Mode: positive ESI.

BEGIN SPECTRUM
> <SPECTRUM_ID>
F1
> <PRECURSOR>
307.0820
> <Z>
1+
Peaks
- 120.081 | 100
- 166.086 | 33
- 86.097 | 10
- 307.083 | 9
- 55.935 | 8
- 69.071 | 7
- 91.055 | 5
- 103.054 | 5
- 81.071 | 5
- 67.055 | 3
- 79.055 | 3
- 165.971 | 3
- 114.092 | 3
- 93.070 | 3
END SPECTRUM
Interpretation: Fragments with one fitting formula: 120.081 C8H10N+, 86.097 C5H12N+, 69.071 C5H9+. Observed at 4.2 min.

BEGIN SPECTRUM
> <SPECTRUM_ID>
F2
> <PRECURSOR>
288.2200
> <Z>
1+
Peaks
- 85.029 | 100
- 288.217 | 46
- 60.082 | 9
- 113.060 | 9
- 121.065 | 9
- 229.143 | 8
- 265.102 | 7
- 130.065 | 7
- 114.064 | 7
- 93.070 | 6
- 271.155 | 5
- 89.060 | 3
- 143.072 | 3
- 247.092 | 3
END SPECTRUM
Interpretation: Best ion formula, uncertain: C15H30NO4+. Confidence 0.80. Observed at 4.3 min.
Annotated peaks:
288.217 precursor
229.143 C12H21O4+
130.065 C9H8N+
121.065 C8H9O+
113.060 C6H9O2+
93.070 C7H9+
85.029 C4H5O2+
60.082 C3H10N+

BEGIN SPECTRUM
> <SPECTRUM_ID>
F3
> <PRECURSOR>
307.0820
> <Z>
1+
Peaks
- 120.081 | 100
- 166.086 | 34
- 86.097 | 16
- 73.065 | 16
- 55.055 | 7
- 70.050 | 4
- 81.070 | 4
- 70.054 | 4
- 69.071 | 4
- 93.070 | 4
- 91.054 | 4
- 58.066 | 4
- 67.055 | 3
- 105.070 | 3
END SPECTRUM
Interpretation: Fragments with one fitting formula: 120.081 C8H10N+, 86.097 C5H12N+, 55.055 C4H7+. Observed at 4.3 min.

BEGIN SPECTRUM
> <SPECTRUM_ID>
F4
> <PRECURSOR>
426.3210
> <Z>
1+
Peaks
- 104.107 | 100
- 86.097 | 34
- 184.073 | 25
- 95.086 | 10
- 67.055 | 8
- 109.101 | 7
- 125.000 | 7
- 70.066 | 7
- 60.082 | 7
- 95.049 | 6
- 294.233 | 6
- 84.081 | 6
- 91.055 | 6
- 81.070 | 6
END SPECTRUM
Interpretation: Best ion formula, uncertain: C24H44NO5+. This spectrum alone may not be enough to confirm it. Confidence 0.61. Observed at 4.3 min.
Annotated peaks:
109.101 C8H13+
95.086 C7H11+
95.049 C6H7O+
91.055 C7H7+
81.070 C6H9+
67.055 C5H7+

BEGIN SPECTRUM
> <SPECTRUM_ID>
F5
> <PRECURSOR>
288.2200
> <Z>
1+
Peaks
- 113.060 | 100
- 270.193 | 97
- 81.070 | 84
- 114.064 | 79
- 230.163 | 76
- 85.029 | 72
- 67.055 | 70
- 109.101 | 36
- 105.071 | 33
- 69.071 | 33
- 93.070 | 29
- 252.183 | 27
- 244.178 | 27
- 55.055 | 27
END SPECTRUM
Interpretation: Fragments with one fitting formula: 109.101 C8H13+, 85.029 C4H5O2+, 81.070 C6H9+, 69.071 C5H9+, 67.055 C5H7+, 55.055 C4H7+. Observed at 4.4 min.

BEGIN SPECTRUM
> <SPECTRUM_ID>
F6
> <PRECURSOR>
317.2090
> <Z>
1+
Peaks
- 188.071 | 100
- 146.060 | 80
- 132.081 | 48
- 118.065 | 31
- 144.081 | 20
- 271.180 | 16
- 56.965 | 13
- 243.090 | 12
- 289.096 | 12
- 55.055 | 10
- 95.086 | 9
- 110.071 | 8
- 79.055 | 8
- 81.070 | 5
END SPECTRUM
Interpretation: Best ion formula, uncertain: C20H29O3+. A better scan would help confirm this. Much of the strong signal is not assigned to this ion. Observed at 4.3 min.

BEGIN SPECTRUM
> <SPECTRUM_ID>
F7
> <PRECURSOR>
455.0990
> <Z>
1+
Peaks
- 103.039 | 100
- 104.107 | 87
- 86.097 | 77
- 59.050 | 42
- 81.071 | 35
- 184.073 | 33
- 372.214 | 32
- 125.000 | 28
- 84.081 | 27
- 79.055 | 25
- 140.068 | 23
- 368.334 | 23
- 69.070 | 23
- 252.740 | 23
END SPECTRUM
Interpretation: Fragments with one fitting formula: 104.107 C5H14NO+, 103.039 C4H7O3+, 86.097 C5H12N+, 84.081 C5H10N+, 81.071 C6H9+, 79.055 C6H7+, 69.070 C5H9+, 59.050 C3H7O+. Observed at 4.4 min.

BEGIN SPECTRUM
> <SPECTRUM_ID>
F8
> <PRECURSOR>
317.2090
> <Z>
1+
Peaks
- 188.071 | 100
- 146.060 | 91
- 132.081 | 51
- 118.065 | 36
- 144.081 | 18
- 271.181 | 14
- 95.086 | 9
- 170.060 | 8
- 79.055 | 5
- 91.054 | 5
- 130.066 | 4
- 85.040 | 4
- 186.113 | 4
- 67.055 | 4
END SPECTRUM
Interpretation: Best ion formula, uncertain: C20H29O3+. A better scan would help confirm this. Much of the strong signal is not assigned to this ion. Observed at 4.3 min.

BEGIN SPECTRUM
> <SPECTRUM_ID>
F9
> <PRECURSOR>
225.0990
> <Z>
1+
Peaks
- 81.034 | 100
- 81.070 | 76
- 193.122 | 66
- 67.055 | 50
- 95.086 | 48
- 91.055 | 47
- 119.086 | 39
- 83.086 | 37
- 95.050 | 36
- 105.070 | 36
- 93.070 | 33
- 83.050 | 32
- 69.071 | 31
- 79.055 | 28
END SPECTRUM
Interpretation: Fragments with one fitting formula: 119.086 C9H11+, 95.086 C7H11+, 93.070 C7H9+, 91.055 C7H7+, 83.086 C6H11+, 81.070 C6H9+, 79.055 C6H7+, 69.071 C5H9+, 67.055 C5H7+. Observed at 4.3 min.

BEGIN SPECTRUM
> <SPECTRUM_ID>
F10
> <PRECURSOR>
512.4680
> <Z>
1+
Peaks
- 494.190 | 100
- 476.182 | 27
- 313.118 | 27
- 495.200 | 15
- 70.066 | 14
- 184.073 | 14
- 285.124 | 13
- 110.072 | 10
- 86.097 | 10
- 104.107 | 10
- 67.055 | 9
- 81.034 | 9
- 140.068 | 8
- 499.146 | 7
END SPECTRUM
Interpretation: Fragments with one fitting formula: 104.107 C5H14NO+, 86.097 C5H12N+, 70.066 C4H8N+, 67.055 C5H7+. Observed at 4.4 min.

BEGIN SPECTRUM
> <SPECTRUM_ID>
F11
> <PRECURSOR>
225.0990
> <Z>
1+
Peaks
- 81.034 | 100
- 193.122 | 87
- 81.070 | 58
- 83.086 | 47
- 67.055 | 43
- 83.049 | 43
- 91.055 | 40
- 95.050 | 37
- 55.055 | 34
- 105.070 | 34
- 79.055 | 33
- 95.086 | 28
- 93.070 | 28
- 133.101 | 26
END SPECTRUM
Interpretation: Fragments with one fitting formula: 105.070 C8H9+, 95.086 C7H11+, 93.070 C7H9+, 91.055 C7H7+, 83.086 C6H11+, 81.070 C6H9+, 79.055 C6H7+, 67.055 C5H7+, 55.055 C4H7+. Observed at 4.3 min.

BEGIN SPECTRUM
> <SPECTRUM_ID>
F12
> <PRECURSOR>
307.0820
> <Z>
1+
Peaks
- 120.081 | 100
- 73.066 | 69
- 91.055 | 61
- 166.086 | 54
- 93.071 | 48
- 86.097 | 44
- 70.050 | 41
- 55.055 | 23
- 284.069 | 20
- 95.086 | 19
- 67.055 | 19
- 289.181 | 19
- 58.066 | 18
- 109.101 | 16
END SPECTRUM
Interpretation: Fragments with one fitting formula: 120.081 C8H10N+, 95.086 C7H11+, 93.071 C7H9+, 91.055 C7H7+, 86.097 C5H12N+, 67.055 C5H7+, 58.066 C3H8N+, 55.055 C4H7+. Observed at 4.3 min.

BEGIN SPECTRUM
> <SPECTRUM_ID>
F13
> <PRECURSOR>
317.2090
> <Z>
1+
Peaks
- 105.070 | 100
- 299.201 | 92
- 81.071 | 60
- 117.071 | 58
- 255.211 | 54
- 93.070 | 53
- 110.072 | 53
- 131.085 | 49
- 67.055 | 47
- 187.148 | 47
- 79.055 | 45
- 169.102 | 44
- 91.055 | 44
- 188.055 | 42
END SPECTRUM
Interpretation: Losses from the precursor: H2O to 299.201. Fragments with one fitting formula: 169.102 C13H13+, 117.071 C9H9+, 105.070 C8H9+, 93.070 C7H9+, 91.055 C7H7+, 81.071 C6H9+, 79.055 C6H7+, 67.055 C5H7+. Observed at 4.4 min.

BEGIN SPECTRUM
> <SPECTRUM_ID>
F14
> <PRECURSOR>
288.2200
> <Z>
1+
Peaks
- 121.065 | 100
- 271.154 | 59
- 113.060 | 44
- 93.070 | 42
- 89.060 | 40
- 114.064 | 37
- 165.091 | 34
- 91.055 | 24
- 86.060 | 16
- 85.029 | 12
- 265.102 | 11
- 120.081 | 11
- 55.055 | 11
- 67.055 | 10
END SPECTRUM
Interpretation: Fragments with one fitting formula: 89.060 C4H9O2+, 86.060 C4H8NO+, 85.029 C4H5O2+, 67.055 C5H7+, 55.055 C4H7+. Observed at 4.3 min.

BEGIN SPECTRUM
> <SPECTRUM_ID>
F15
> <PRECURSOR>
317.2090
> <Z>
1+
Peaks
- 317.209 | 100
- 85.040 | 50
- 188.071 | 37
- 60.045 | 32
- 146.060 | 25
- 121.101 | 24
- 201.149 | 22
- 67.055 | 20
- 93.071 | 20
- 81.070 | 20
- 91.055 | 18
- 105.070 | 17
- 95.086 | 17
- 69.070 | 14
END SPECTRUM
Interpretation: Best ion formula, uncertain: C20H29O3+. A better scan would help confirm this. Confidence 0.70. Observed at 4.3 min.
Annotated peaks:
317.209 precursor
201.149 C11H21O3+
121.101 C9H13+
105.070 C8H9+
95.086 C7H11+
93.071 C7H9+
91.055 C7H7+
81.070 C6H9+
69.070 C5H9+
67.055 C5H7+

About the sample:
Sample origin: Papio
Acquired on: Q Exactive
Preparation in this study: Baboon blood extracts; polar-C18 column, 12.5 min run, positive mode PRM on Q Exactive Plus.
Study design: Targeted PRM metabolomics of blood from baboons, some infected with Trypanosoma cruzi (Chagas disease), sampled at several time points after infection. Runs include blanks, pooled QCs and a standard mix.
Material: blood
Method: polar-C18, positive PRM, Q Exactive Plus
Dataset: Massive UTEP BB Pos PRM 04192019
